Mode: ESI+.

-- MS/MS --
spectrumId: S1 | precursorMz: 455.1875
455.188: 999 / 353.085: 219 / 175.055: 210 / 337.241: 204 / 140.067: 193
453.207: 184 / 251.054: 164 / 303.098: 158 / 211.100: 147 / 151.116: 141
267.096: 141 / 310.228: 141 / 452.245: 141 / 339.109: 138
Ion formula C20H32NaO10+; adduct and structure open. This ion alone may not settle the call. Much of the strong signal is not assigned to this ion. Retention 4.3 min.

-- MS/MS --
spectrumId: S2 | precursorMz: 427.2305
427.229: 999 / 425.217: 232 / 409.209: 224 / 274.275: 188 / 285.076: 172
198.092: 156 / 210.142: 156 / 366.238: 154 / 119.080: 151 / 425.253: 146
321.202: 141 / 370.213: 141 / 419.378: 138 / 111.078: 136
Ion formula C20H36NaO8+; adduct and structure open. This ion alone may not settle the call. Retention 4.3 min.

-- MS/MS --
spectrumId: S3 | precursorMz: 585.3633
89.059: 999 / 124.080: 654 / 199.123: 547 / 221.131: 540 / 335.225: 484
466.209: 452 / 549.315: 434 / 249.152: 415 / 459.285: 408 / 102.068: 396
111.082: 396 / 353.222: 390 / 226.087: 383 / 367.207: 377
By mass alone: 89.059 C4H9O2+. No confident formula. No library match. Retention 4.4 min.

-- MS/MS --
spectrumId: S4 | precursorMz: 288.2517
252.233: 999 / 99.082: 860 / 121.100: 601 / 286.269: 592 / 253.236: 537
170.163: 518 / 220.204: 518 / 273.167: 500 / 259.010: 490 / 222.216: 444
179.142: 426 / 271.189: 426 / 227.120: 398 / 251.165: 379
Ion formula probably C16H34NO3+. This scan alone may not settle the call. Much of the strong signal is not assigned to this ion. Retention 4.4 min.

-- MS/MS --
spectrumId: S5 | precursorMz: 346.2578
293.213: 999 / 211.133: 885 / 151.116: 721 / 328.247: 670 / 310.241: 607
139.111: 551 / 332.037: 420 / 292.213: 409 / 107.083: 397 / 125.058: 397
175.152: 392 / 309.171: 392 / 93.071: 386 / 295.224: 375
Ion formula probably C18H36NO5+. This scan alone may not settle the call. Retention 4.5 min.

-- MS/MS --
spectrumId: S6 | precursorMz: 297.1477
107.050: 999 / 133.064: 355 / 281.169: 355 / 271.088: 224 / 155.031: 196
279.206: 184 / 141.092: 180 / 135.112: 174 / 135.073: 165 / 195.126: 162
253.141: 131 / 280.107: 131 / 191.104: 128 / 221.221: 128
C19H21O3+; most likely C19H20O3 as [M+H]+. No structure assigned. Much of the strong signal is not assigned to this ion. Retention 4.6 min.

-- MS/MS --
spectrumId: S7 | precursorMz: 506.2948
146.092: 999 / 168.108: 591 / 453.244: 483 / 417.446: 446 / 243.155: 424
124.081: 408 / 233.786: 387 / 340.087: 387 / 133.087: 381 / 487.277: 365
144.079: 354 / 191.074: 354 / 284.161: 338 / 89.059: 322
By mass alone: 89.059 C4H9O2+. No confident formula. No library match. Retention 4.6 min.

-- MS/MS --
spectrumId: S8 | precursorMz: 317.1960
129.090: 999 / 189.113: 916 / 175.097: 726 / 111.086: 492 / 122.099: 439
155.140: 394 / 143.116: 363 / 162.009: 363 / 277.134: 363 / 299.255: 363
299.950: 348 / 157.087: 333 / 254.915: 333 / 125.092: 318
Ion formula C16H29O6+; adduct and structure open. This scan alone may not settle the call. Much of the strong signal is not assigned to this ion. Retention 4.6 min.

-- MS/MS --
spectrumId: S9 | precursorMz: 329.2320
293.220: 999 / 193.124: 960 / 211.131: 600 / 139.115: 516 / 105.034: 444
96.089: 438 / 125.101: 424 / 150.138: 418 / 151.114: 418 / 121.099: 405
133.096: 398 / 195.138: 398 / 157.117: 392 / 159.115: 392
Ion formula probably C18H33O5+. This scan alone may not settle the call. Much of the strong signal is not assigned to this ion. Retention 4.6 min.

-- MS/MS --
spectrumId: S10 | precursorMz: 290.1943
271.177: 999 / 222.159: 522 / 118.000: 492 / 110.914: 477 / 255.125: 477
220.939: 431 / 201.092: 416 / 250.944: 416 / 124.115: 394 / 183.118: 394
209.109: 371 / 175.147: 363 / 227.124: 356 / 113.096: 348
Ion formula probably C14H28NO5+. This scan alone may not settle the call. Much of the strong signal is not assigned to this ion. Retention 4.6 min.

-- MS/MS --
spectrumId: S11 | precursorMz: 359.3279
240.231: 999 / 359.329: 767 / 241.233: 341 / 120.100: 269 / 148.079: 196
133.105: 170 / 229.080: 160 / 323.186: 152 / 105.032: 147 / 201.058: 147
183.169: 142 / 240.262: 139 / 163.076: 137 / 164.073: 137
Ion formula C20H43N2O3+; adduct and structure open. This scan alone may not settle the call. Much of the strong signal is not assigned to this ion. Retention 4.6 min.

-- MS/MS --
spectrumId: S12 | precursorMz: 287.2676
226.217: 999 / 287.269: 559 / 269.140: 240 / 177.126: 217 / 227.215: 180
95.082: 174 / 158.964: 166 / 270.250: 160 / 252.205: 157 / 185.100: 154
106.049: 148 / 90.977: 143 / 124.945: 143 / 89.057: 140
Ion formula probably C16H35N2O2+. This scan alone may not settle the call. Much of the strong signal is not assigned to this ion. Retention 4.7 min.

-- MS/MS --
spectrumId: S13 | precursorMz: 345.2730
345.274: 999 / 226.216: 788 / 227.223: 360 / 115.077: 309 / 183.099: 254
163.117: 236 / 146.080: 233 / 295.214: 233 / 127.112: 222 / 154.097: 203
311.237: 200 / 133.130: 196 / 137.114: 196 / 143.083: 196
Ion formula probably C18H37N2O4+. This scan alone may not settle the call. Retention 4.7 min.

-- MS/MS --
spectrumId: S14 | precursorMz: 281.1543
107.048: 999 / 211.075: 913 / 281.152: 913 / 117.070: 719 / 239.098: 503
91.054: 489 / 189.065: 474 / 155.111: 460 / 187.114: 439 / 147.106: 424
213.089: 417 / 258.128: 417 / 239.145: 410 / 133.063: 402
Ion formula probably C19H21O2+. Much of the strong signal is not assigned to this ion. Retention 4.7 min.

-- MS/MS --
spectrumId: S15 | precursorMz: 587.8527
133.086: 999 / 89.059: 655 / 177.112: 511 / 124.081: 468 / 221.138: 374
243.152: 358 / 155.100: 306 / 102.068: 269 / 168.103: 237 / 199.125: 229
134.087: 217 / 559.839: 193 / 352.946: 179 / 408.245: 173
By mass alone: 89.059 C4H9O2+. No confident formula. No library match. Retention 4.7 min.

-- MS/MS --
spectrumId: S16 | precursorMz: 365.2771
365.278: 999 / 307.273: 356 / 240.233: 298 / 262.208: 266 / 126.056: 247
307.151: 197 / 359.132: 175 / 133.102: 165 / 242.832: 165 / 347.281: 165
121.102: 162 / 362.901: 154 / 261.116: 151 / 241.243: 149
[M+Na]+ of C19H38N2O3; a weak lead is Lauramidopropyl betaine, CCCCCCCCCCCC(=O)NCCC[N+](C)(C)CC(=O)[O-] or something close to it. Retention 4.8 min.

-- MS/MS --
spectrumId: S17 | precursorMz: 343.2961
240.232: 999 [C15H30NO+ (loss of C4H9NO2)] / 241.237: 316 / 343.296: 236 [C19H39N2O3+ (precursor)] / 183.179: 93 / 184.180: 64
231.107: 45 / 199.980: 42 / 199.132: 41 [C11H19O3+ (loss of C8H20N2)]
Ion formula C19H39N2O3+; adduct and structure open. Class: Carboxylic acids and derivatives. This scan alone may not settle the call. Estimated probability 0.98. Retention 4.8 min.

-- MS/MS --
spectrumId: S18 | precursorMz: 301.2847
240.231: 999 [C15H30NO+ (loss of C2H7NO)] / 301.285: 824 [C17H37N2O2+ (precursor)] / 241.235: 158
C17H37N2O2+; most likely C17H36N2O2 as [M+H]+. No structure assigned. This scan alone may not settle the call. Estimated probability 0.78. Retention 4.9 min.
Candidates, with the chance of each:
- lauramidopropyl dimethylamine oxide, CCCCCCCCCCCC(=O)NCCC[N+](C)(C)[O-] as [M+H]+ 23%
- N-[3-(2-aminoethoxy)propyl]dodecanamide, CCCCCCCCCCCC(=O)NCCCOCCN as [M+H]+ 6%
- 3-(dodecanoylamino)propyl-hydroxy-dimethylazanium, CCCCCCCCCCCC(=O)NCCC[N+](C)(C)O as [M]+ 5%
- N-[3-(1-hydroxyethylamino)propyl]dodecanamide, CCCCCCCCCCCC(=O)NCCCNC(C)O as [M+H]+ 4%
- N-[3-(2-hydroxyethylamino)propyl]dodecanamide, CCCCCCCCCCCC(=O)NCCCNCCO as [M+H]+ 4%
- not listed 58%

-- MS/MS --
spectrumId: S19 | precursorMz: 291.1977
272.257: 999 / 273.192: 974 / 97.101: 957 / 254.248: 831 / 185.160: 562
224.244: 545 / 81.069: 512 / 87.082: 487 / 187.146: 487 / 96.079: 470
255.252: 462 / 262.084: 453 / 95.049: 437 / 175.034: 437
Ion formula probably C18H27O3+. This spectrum alone may not be enough to confirm it. Much of the strong signal is not assigned to this ion. Retention 4.9 min.

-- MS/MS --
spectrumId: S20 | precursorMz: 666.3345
649.309: 999 [C30H49O15+ (loss of NH3)] / 666.330: 885 [C30H52NO15+ (precursor)] / 217.108: 684 [C10H17O5+] / 650.307: 431 [C29H48NO15+ (loss of CH4)] / 218.109: 303
155.072: 284 / 651.314: 281 / 371.174: 248 / 605.283: 231 [C28H45O14+ (loss of C2H7NO)] / 173.079: 214 [C8H13O4+]
221.141: 214 / 361.203: 198 / 433.197: 195 / 133.088: 192
Ion formula C30H52NO15+; adduct and structure open. Class: Carboxylic acids and derivatives. This scan alone may not settle the call. Estimated probability 0.94. Retention 5.0 min.

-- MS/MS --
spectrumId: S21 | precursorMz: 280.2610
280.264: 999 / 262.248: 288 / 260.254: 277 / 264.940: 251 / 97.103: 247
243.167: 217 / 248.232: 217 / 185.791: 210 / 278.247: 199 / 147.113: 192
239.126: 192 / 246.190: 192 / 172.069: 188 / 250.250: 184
Ion formula probably C18H34NO+. This scan alone may not settle the call. Much of the strong signal is not assigned to this ion. Retention 5.0 min.

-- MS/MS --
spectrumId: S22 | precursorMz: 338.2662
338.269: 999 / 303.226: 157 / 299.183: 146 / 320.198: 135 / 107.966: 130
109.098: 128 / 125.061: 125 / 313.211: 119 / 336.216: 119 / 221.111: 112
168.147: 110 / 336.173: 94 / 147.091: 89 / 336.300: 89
Ion formula probably C18H37NNaO3+. This ion alone may not settle the call. Retention 5.0 min.

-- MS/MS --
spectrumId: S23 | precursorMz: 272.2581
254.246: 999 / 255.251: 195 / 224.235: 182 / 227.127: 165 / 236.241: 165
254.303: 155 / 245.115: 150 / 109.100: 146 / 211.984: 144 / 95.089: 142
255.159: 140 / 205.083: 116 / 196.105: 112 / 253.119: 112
Ion formula C16H34NO2+; adduct and structure open. Retention 5.1 min.

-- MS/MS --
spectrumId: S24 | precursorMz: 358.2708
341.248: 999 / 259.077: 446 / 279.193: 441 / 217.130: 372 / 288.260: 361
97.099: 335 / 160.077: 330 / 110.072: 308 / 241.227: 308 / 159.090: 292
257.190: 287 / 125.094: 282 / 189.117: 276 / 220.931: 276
Ion formula probably C18H36N3O4+. This scan alone may not settle the call. Retention 5.1 min.

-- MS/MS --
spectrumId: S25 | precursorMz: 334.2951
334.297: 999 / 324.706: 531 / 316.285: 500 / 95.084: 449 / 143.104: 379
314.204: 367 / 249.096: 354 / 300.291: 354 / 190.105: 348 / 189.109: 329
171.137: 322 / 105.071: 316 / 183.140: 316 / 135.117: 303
Ion formula probably C18H40NO4+. This ion alone may not settle the call. Much of the strong signal is not assigned to this ion. Retention 5.1 min.

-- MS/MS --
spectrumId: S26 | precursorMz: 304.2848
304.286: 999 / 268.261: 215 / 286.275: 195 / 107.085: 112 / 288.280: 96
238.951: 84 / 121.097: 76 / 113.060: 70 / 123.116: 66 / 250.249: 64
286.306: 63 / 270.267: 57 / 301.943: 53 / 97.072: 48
Ion formula probably C17H38NO3+. Retention 5.2 min.

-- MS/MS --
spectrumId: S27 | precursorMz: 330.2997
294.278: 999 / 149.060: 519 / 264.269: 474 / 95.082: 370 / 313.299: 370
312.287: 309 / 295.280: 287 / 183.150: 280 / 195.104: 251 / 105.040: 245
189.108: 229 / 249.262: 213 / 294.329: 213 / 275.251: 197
Ion formula probably C19H40NO3+. Much of the strong signal is not assigned to this ion. Retention 5.2 min.

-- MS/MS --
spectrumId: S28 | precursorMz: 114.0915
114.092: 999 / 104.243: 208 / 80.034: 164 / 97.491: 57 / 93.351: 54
Ion formula C6H12NO+; adduct and structure open. This scan alone may not settle the call. Retention 5.3 min.

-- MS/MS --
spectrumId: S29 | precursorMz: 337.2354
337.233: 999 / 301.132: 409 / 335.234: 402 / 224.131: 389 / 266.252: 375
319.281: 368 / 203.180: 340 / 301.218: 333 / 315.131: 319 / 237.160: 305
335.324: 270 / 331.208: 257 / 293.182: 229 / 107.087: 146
Ion formula probably C18H34NaO4+. This ion alone may not settle the call. Retention 5.3 min.

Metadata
Organism or sample type: Homo sapiens
Instrument: maXis
Study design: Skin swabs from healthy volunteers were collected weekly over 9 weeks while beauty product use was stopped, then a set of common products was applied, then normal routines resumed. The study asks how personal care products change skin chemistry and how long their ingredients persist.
Clinical group: healthy
Method: C18 positive ESI, maXis Q-TOF
Material: skin swab, Face
Time: week 8.5
Treatment: personal products resumed
Study: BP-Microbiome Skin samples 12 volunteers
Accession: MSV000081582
